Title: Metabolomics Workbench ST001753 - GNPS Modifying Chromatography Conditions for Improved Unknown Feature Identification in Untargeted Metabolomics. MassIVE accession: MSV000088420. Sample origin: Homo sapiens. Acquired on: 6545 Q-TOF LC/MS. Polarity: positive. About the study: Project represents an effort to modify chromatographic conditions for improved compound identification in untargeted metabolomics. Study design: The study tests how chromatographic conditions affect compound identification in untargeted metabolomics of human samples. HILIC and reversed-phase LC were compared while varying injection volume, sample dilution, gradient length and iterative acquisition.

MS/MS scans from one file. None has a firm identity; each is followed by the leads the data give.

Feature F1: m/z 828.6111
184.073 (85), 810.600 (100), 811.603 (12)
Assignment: Probably PC 38:3;O, C46H86NO9P, as [M+H]+. Estimated probability 0.73.
Peaks:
184.073 = C5H15NO4P+
810.600 = C46H85NO8P+ loss of H2O

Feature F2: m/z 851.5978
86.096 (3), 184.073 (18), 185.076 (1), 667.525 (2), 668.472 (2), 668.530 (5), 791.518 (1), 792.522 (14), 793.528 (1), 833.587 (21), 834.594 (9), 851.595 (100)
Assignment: Losses from the precursor: H2O to 833.587, C3H9N to 792.522. Small ions: 86.096 C5H12N+.

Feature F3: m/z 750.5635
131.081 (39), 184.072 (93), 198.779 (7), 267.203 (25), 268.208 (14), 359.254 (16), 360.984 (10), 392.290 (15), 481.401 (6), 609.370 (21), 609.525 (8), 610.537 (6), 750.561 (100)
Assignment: Probably PS O-34:0, C40H80NO9P, as [M+H]+.

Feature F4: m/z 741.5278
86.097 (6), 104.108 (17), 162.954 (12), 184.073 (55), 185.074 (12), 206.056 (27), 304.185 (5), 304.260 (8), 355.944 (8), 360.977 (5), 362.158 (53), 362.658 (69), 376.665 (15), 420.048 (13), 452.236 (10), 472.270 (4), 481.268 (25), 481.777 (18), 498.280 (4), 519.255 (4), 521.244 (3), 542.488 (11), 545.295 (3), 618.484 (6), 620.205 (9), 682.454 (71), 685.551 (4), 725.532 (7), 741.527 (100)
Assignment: Losses from the precursor: C3H9N to 682.454. Small ions: 86.097 C5H12N+.

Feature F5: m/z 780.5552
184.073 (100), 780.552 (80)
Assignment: Probably PC 36:5, C44H78NO8P, as [M+H]+. Estimated probability 0.84.
Peaks:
184.073 = C5H15NO4P+
780.552 = precursor

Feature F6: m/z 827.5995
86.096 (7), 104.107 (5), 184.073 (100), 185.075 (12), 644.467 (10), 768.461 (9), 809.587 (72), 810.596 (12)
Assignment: Losses from the precursor: H2O to 809.587. Small ions: 104.107 C5H14NO+, 86.096 C5H12N+.

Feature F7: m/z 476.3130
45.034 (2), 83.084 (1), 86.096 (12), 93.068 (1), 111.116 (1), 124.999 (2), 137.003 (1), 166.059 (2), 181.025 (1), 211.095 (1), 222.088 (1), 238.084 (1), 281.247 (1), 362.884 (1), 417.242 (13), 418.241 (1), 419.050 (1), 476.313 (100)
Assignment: Ion formula probably C24H47NO6P+. Estimated probability 0.69.
Peaks:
45.034 = C2H5O+
86.096 = C5H12N+
111.116 = C8H15+
124.999 = C2H6O4P+
181.025 = C5H10O5P+
222.088 = C8H17NO4P+
281.247 = C18H33O2+ loss of C6H14NO4P
476.313 = precursor

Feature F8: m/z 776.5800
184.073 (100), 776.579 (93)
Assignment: Probably PC 34:1;O, C42H82NO9P, as [M+H]+. Estimated probability 0.74.
Peaks:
184.073 = C5H15NO4P+
776.579 = precursor

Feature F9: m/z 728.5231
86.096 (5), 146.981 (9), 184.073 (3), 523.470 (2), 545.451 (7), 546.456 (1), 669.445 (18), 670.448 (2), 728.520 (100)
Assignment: Likely formula C38H76NO8P ([M+Na]+, ion C38H76NNaO8P+). Estimated probability 0.74.
Peaks:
86.096 = C5H12N+
146.981 = C2H5NaO4P+
545.451 = C33H62NaO4+ loss of C5H14NO4P
669.445 = C35H67NaO8P+ loss of C3H9N
728.520 = precursor

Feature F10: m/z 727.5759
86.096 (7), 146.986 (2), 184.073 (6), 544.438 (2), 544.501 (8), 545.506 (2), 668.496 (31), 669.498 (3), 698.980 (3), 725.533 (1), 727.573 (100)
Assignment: Likely formula C39H81N2O6P ([M+Na]+, ion C39H81N2NaO6P+). Estimated probability 0.86.
Peaks:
86.096 = C5H12N+
668.496 = C36H72NNaO6P+ loss of C3H9N
727.573 = precursor

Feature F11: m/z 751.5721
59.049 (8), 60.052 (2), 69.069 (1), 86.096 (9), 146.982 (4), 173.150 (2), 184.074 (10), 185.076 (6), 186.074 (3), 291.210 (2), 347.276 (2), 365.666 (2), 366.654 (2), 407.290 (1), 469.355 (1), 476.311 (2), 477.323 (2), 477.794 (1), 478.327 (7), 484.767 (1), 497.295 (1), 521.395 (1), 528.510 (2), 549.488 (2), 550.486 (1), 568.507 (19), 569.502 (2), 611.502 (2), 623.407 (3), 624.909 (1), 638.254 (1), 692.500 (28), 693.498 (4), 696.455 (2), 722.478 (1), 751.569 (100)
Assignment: Probably SM 36:2;O2, C41H81N2O6P, as [M+Na]+. Estimated probability 0.83.
Peaks:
59.049 = C3H7O+
69.069 = C5H9+
86.096 = C5H12N+
146.982 = C2H5NaO4P+
184.074 = C12H10NO+
291.210 = C22H27+
469.355 = C26H50N2O3P+
692.500 = C38H72NNaO6P+ loss of C3H9N
751.569 = precursor

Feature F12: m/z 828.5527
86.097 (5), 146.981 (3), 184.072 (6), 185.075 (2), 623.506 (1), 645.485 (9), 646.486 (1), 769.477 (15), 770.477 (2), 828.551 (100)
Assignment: Ion formula probably C46H80NNaO8P+. Estimated probability 0.63.
Peaks:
86.097 = C5H12N+
146.981 = C2H5NaO4P+
769.477 = C43H71NaO8P+ loss of C3H9N
828.551 = precursor

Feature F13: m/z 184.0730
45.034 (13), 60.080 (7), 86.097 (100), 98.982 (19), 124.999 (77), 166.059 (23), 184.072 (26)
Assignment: Ion formula probably C5H15NO4P+. This spectrum alone may not be enough to confirm it. Estimated probability 0.67.
Peaks:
45.034 = C2H5O+ loss of C3H10NO3P
60.080 = C3H10N+ loss of C2H5O4P
86.097 = C5H12N+ loss of H3PO4
124.999 = C2H6O4P+ loss of C3H9N
184.072 = precursor

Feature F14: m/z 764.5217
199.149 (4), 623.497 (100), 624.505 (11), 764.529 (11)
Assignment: Ion formula C43H75NO8P+; adduct and structure open.

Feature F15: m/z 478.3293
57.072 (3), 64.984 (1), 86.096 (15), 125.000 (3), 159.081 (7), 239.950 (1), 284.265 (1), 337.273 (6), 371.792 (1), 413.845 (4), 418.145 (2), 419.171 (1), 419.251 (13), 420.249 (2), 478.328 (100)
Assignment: Ion formula C24H49NO6P+; adduct and structure open. Class: Glycerophospholipids. Estimated probability 0.92.
Peaks:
86.096 = C5H12N+
125.000 = C2H6O4P+
159.081 = C11H11O+
337.273 = C21H37O3+ loss of C3H12NO3P
420.249 = C20H39NO6P+ loss of C4H10
478.328 = precursor

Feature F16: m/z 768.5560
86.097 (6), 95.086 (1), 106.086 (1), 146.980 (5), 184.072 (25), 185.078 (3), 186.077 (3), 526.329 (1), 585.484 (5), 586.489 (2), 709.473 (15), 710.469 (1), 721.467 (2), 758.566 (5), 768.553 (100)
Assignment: Ion formula probably C43H79NO8P+.
Peaks:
86.097 = C5H12N+
95.086 = C7H11+
106.086 = C4H12NO2+
184.072 = C5H15NO4P+
526.329 = C28H49NO6P+
585.484 = C38H65O4+ loss of C5H14NO4P
768.553 = precursor
